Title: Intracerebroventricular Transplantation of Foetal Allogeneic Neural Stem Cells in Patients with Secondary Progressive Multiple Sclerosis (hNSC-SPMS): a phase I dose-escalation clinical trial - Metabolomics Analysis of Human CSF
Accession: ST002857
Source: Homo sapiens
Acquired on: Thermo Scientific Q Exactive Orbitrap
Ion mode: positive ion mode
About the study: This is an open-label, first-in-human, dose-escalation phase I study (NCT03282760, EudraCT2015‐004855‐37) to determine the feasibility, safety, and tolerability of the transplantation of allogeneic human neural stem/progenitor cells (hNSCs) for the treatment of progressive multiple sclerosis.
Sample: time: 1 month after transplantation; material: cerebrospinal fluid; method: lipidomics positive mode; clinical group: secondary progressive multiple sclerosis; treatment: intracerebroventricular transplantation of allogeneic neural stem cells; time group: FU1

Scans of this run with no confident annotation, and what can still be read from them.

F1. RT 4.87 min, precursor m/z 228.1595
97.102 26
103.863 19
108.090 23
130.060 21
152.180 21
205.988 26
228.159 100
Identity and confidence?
Tentative composition C12H22NO3+. A better scan would help confirm this. The spectrum may be mixed.

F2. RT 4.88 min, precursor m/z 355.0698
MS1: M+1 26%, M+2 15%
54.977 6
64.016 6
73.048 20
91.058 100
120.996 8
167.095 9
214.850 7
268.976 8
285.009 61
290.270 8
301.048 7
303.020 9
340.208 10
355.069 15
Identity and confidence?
Likely siloxane background ion.

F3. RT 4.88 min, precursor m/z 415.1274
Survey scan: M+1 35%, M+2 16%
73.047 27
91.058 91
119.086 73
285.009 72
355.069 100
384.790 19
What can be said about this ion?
Likely siloxane background ion.

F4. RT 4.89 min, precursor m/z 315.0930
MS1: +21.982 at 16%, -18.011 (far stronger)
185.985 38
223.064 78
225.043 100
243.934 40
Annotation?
Likely siloxane background ion. A better scan would help confirm this.

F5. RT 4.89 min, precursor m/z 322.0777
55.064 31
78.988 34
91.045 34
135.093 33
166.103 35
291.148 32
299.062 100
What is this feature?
Likely siloxane background ion. A better scan would help confirm this.

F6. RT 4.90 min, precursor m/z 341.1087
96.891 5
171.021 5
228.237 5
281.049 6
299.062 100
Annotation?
Likely siloxane background ion. A better scan would help confirm this.

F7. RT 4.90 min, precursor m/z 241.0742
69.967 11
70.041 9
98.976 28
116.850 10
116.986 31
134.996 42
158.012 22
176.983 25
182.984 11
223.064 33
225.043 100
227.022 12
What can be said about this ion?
Likely siloxane background ion. The spectrum may be mixed.

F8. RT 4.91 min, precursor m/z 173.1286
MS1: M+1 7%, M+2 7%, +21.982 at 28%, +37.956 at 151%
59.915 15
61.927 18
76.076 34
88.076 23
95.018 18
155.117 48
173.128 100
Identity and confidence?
Ion formula C8H17N2O2+; adduct and structure open. A better scan would help confirm this.

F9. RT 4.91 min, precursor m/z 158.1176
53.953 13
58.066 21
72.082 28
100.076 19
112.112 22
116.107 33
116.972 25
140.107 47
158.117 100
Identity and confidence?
C8H16NO2+; most likely C8H15NO2 as [M+H]+. No structure assigned. The spectrum may be mixed.
Peaks: 58.066: C3H8N+; 72.082: C4H10N+ (loss of C4H6O2); 100.076: C5H10NO+ (loss of C3H6O); 112.112: C7H14N+ (loss of CH2O2); 116.107: C6H14NO+ (loss of C2H2O); 140.107: C8H14NO+ (loss of H2O); 158.117: precursor

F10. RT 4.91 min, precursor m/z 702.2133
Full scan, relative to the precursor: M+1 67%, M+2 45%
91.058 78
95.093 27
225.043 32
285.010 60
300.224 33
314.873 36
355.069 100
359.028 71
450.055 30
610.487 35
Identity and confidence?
Likely siloxane background ion. A better scan would help confirm this.

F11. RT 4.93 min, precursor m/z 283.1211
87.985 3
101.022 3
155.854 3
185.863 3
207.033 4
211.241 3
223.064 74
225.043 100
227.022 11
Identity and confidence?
Likely siloxane background ion.

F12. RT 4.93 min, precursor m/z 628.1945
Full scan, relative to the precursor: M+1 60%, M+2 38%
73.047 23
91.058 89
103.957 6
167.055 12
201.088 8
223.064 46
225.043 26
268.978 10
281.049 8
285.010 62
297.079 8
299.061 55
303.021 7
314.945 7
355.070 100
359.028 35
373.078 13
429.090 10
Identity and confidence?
Likely siloxane background ion.

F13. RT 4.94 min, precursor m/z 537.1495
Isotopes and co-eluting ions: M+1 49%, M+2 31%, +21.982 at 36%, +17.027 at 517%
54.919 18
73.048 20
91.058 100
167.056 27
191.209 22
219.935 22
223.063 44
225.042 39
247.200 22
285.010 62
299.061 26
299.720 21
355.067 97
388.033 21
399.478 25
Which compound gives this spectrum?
Likely siloxane background ion.

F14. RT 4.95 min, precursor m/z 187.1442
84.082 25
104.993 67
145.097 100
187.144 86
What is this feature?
Tentative composition C9H19N2O2+. The spectrum may be mixed.
Peaks: 84.082: C5H10N+; 145.097: C6H13N2O2+ (loss of C3H6); 187.144: precursor

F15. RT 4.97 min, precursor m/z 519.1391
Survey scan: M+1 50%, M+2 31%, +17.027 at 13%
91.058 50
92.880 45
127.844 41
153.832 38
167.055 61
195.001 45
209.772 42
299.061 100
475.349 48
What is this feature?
Likely siloxane background ion. A better scan would help confirm this.

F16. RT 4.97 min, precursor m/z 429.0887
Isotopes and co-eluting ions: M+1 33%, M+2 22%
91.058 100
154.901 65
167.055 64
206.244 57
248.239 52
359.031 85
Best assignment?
Likely siloxane background ion. A better scan would help confirm this.

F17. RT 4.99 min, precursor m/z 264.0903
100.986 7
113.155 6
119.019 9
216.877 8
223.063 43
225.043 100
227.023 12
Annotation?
Likely siloxane background ion.

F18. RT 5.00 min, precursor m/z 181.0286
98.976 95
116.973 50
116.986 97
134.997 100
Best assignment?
Likely inorganic or metal-containing ion. The spectrum may be mixed.
